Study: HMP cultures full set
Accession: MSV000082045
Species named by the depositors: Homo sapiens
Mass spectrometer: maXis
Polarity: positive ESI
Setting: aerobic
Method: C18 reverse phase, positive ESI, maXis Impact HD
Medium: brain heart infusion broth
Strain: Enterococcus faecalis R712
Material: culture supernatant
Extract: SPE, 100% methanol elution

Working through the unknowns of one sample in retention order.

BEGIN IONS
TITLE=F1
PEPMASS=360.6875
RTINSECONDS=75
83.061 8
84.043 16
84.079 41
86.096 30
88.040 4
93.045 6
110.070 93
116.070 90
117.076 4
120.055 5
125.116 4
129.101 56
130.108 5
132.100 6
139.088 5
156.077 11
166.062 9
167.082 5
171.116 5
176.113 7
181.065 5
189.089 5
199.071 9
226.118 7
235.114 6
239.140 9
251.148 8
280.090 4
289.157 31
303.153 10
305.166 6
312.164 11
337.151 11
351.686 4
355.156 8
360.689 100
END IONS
Small ions: 116.070 C5H10NO2+, 86.096 C5H12N+, 83.061 C4H7N2+. Possible markers: 86.096 (leucine or isoleucine immonium).

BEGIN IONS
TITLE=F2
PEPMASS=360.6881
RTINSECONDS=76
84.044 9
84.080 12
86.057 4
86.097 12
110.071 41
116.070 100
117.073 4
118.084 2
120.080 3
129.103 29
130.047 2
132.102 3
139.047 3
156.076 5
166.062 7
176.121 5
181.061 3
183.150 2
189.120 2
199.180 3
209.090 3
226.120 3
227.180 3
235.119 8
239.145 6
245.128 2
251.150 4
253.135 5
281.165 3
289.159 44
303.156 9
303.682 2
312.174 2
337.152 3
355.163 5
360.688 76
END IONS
Small ions: 116.070 C5H10NO2+, 86.097 C5H12N+, 84.080 C5H10N+.

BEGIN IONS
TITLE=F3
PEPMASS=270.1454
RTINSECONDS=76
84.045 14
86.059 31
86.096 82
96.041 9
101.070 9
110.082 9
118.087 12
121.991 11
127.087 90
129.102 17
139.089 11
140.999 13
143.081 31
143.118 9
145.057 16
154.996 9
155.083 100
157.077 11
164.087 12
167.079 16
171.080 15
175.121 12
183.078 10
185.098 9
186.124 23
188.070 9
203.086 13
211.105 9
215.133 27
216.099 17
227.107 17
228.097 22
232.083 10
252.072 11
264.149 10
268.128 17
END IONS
Main product ions: 143.081 C6H11N2O2+, 127.087 C6H11N2O+, 86.096 C5H12N+, 86.059 C4H8NO+. Ion formula probably C12H20N3O4+. Estimated probability 0.55.

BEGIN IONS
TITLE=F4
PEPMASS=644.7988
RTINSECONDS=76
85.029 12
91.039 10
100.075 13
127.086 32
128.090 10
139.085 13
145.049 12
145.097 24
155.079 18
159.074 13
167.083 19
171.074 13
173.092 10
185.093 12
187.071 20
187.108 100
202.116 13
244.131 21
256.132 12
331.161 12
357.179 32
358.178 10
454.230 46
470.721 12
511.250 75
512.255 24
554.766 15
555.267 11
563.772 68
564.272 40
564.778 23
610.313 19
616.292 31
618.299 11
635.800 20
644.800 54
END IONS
Small ions: 91.039 C3H7O3+, 85.029 C4H5O2+.

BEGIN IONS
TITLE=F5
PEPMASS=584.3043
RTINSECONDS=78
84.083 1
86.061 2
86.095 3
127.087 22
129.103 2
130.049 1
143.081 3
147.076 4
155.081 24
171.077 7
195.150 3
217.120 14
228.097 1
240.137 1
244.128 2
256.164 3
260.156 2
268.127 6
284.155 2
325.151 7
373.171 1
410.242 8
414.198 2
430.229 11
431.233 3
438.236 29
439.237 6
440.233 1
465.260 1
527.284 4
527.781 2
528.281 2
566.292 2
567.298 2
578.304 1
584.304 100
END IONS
Peaks explained: 155.081 C7H11N2O2+, 127.087 C6H11N2O+. Likely formula C25H41N7O9 ([M+H]+, ion C25H42N7O9+). Estimated probability 0.79.

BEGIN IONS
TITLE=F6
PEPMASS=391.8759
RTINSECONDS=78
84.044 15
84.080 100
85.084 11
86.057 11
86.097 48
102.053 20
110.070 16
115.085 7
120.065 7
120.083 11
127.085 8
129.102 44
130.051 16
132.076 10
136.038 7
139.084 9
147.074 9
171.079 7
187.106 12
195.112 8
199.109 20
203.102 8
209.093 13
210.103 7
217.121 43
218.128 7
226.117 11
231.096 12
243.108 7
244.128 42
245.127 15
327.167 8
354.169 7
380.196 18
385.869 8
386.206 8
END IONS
Small ions: 86.097 C5H12N+, 84.080 C5H10N+, 84.044 C4H6NO+. Possible markers: 86.097 (leucine or isoleucine immonium), 84.080 (lysine or pipecolate immonium).

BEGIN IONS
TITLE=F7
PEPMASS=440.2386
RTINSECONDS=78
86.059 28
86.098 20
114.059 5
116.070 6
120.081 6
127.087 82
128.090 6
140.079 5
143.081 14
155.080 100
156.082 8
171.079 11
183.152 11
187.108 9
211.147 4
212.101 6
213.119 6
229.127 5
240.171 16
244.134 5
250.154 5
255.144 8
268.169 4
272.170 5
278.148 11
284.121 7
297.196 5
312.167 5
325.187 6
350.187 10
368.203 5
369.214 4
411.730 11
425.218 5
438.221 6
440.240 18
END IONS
Ion formula probably C25H34N3O2S+. This scan alone may not settle the call. Estimated probability 0.61.

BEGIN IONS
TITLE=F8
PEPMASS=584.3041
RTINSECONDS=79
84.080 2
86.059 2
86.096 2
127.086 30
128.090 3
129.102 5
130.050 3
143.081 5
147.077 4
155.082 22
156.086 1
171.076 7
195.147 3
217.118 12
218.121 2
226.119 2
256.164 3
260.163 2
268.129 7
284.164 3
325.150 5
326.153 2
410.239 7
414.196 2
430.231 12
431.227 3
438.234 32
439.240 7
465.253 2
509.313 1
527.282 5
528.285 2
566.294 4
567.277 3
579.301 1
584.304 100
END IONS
Main product ions: 438.234 C20H32N5O6+, 127.086 C6H11N2O+. Likely formula C25H41N7O9 ([M+H]+, ion C25H42N7O9+). Estimated probability 0.79.
